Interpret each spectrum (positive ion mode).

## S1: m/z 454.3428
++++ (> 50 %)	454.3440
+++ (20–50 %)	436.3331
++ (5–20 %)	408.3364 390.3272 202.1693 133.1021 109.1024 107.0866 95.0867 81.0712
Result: Mass differences fit H2O to 436.3331, CH2O2 to 408.3364, CH2O2 + H2O to 390.3272. Tentatively enoxolone, CC1(C(=O)O)CCC2(C)CCC3(C)C(=CC(=O)C4C5(C)CCC(O)C(C)(C)C5CCC43C)C2C1 (C30H46O4, [M+H-H2O]+). What was isolated is the M+1 isotope of that ion. (p = 0.66). Retention 4.4 min.

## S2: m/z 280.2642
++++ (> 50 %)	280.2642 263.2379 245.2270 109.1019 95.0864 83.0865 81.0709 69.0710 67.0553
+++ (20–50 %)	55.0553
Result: Mass differences fit NH3 to 263.2379, H2O + NH3 to 245.2270. Tentatively the lipid FA 18:2 amide (C18H33NO, [M+H]+). (p = 0.60). Retention 4.6 min.

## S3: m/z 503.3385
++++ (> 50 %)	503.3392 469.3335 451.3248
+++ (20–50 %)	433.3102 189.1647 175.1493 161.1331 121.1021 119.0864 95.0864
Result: Composition C30H47O6+; not identified further. (p = 0.99). Retention 4.1 min.

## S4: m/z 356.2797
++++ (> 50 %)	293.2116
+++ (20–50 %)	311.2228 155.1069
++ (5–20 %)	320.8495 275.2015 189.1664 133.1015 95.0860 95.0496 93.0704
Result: Mass differences fit C2H7N to 311.2228. Best ion formula, uncertain: C20H38NO4+. Class: Fatty Acyls. (p = 0.86). Retention 4.0 min.

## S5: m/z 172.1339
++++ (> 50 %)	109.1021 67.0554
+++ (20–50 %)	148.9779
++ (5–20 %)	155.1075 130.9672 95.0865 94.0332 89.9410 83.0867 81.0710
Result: Mass differences fit NH3 to 155.1075. Ion C9H18NO2+, likely [M+NH4]+ of C9H14O2; structure open. (p = 0.81). Retention 4.6 min.

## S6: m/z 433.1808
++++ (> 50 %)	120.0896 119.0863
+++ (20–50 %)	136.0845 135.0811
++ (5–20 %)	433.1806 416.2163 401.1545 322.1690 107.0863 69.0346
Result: Mass differences fit CH4O to 401.1545. By mass alone: 119.0863 C9H11+, 107.0863 C8H11+, 69.0346 C4H5O+. Ranked ion formulas (unconfirmed): C22H29N2O5S+ (score 0.14, explains 90%). Retention 3.9 min.

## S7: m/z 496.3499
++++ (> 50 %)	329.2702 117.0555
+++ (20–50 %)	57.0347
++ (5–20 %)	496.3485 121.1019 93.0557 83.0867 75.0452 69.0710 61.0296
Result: By mass alone: 117.0555 C5H9O3+, 93.0557 C3H9O3+, 83.0867 C6H11+, 75.0452 C3H7O2+, 69.0710 C5H9+, 61.0296 C2H5O2+, 57.0347 C3H5O+. Ranked ion formulas (unconfirmed): C24H50NO9+ (score 0.34, explains 97%). Retention 4.6 min.

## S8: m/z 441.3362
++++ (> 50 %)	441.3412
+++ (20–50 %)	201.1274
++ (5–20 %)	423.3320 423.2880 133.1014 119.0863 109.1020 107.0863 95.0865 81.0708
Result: Ion C29H45O3+, likely [M+H]+ of C29H44O3; structure open. (p = 0.73). Retention 3.6 min.

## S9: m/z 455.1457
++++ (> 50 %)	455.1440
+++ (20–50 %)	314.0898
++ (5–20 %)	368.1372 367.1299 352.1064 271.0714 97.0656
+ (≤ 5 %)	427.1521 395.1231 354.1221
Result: Mass differences fit CO to 427.1521. Ranked ion formulas (unconfirmed): C23H23N2O8+ (score 0.11, explains 93%). Retention 2.6 min.

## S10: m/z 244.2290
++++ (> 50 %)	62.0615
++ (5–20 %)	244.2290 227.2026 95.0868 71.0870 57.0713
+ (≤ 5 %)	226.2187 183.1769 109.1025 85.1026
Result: Mass differences fit NH3 to 227.2026. Best ion formula, uncertain: C14H30NO2+. This scan alone may not settle the call. (p = 0.56). Retention 4.1 min.
Chance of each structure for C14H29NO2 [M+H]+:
49% N-lauroylethanolamine, CCCCCCCCCCCC(=O)NCCO
51% not listed

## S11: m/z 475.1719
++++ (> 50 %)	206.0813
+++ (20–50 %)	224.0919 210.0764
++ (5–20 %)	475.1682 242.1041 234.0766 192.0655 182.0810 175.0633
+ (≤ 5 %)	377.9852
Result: Ranked ion formulas (unconfirmed): C23H27N2O9+ (score 0.46, explains 88%). Retention 2.5 min.

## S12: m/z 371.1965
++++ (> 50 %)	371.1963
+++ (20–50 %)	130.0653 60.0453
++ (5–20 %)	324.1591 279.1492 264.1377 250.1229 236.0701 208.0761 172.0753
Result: By mass alone: 130.0653 C9H8N+, 60.0453 C2H6NO+. Ranked ion formulas (unconfirmed): C21H27N2O4+ (score 0.68, explains 94%). Top candidate: [M+H]+ of C21H26N2O4. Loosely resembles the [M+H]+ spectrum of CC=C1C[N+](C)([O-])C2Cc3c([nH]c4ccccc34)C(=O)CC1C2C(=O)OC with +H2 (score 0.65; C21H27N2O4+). Retention 2.8 min.

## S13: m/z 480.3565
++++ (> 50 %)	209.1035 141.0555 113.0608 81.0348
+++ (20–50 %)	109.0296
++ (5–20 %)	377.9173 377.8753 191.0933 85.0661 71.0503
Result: By mass alone: 113.0608 C6H9O2+, 109.0296 C6H5O2+, 85.0661 C5H9O+, 81.0348 C5H5O+, 71.0503 C4H7O+. Ranked ion formulas (unconfirmed): C24H50NO8+ (score 0.20, explains 81%). Retention 4.9 min.

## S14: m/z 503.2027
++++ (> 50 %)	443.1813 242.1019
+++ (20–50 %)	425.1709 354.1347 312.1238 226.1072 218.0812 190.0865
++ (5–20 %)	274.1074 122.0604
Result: Mass differences fit C2H4O2 to 443.1813. Retention 3.0 min.

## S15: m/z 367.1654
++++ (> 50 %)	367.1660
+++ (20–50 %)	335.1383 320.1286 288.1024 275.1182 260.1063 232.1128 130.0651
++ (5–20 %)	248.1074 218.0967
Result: Ion C21H23N2O4+, likely [M+H]+ of C21H22N2O4; structure open. (p = 0.84). Retention 2.7 min.

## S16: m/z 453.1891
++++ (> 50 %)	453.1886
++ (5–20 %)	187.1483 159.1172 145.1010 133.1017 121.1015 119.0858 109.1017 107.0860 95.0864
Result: Best ion formula, uncertain: C24H30NaO7+. (p = 0.53). Retention 3.7 min.

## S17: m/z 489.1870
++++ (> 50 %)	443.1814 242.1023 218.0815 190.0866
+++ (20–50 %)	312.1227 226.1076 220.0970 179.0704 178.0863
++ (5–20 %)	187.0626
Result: Mass differences fit CH2O2 to 443.1814. Ranked ion formulas (unconfirmed): C24H29N2O9+ (score 0.61, explains 93%). Top candidate: [M+H]+ of C24H28N2O9. Retention 2.9 min.

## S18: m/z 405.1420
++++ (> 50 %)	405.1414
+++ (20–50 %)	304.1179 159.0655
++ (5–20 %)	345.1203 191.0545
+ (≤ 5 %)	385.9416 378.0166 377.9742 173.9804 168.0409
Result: Mass differences fit C2H4O2 to 345.1203. Ion C21H22N2NaO5+, likely [M+Na]+ of C21H22N2O5; structure open. Another ion of the same compound would help confirm this. (p = 0.82). Retention 2.5 min.

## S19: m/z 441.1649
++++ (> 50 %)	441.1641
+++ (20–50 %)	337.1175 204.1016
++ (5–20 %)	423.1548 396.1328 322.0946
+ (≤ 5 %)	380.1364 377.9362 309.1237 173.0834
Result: Mass differences fit H2O to 423.1548. Ion C23H25N2O7+, likely [M+H]+ of C23H24N2O7; structure open. (p = 0.80). Retention 2.8 min.

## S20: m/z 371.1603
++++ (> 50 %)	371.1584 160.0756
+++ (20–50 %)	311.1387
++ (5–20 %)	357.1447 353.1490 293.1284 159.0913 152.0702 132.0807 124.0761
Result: Mass differences fit H2O to 353.1490, C2H4O2 to 311.1387. Retention 2.6 min.

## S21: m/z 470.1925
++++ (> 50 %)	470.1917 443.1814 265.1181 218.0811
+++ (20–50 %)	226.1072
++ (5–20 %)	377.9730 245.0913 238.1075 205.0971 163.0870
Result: Mass differences fit HCN to 443.1814. Ranked ion formulas (unconfirmed): C24H28N3O7+ (score 0.08, explains 89%). Retention 2.6 min.

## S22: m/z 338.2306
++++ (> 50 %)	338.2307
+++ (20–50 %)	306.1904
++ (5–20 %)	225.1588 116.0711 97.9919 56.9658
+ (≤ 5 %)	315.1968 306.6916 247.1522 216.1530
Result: Composition C17H33NNaO4+; not identified further. Another ion of the same compound would help confirm this. Retention 4.7 min.

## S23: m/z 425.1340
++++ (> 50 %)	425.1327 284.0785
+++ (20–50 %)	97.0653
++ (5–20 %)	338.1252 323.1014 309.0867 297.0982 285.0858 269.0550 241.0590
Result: Ranked ion formulas (unconfirmed): C22H21N2O7+ (score 0.27, explains 86%). Retention 2.6 min.

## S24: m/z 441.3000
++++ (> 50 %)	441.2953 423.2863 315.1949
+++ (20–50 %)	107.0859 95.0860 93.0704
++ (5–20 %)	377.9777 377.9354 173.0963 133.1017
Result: By mass alone: 133.1017 C10H13+, 107.0859 C8H11+, 95.0860 C7H11+, 93.0704 C7H9+. Ranked ion formulas (unconfirmed): C21H46O7P+ (score 0.20, explains 87%). Retention 3.5 min.

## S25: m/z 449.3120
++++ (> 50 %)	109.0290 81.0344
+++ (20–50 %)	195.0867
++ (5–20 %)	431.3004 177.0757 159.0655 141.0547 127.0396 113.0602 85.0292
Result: By mass alone: 85.0292 C4H5O2+, 81.0344 C5H5O+. Ranked ion formulas (unconfirmed): C23H45O8+ (score 0.81, explains 97%). Top candidate: [M+H]+ of C23H44O8. Retention 4.6 min.

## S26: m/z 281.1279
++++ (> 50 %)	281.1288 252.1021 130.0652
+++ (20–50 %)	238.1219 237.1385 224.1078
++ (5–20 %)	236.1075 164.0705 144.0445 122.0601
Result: Mass differences fit HNCO to 238.1219, CO2 to 237.1385, CH3NO to 236.1075. Ion C17H17N2O2+, likely [M+H]+ of C17H16N2O2; structure open. (p = 0.80). Retention 2.7 min.

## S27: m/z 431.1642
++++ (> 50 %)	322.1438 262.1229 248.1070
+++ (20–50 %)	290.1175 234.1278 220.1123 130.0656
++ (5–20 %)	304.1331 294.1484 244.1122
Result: By mass alone: 130.0656 C9H8N+. Ranked ion formulas (unconfirmed): C22H27N2O5S+ (score 0.21, explains 100%). Retention 3.5 min.

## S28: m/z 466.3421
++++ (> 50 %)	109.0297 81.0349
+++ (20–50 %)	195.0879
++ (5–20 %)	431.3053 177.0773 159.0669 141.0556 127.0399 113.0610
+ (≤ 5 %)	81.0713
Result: Mass differences fit H2O + NH3 to 431.3053. By mass alone: 113.0610 C6H9O2+, 109.0297 C6H5O2+, 81.0349 C5H5O+. Retention 4.6 min.

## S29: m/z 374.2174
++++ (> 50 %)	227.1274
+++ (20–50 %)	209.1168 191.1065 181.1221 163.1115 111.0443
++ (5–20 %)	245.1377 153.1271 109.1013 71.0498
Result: Ion C18H32NO7+, likely [M+NH4]+ of C18H28O7; structure open. (p = 0.80). Retention 3.0 min.

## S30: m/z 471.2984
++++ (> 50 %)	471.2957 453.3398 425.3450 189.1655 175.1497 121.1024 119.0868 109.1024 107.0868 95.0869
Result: By mass alone: 119.0868 C9H11+, 109.1024 C8H13+, 107.0868 C8H11+, 95.0869 C7H11+. Retention 4.6 min.

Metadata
Species: Tabernaemontana coffeoides
MS platform: Q Exactive
Sample: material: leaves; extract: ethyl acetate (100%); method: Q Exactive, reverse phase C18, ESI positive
Title: sdiv ecometabolomics toydataset
Tags: ecometabolomics
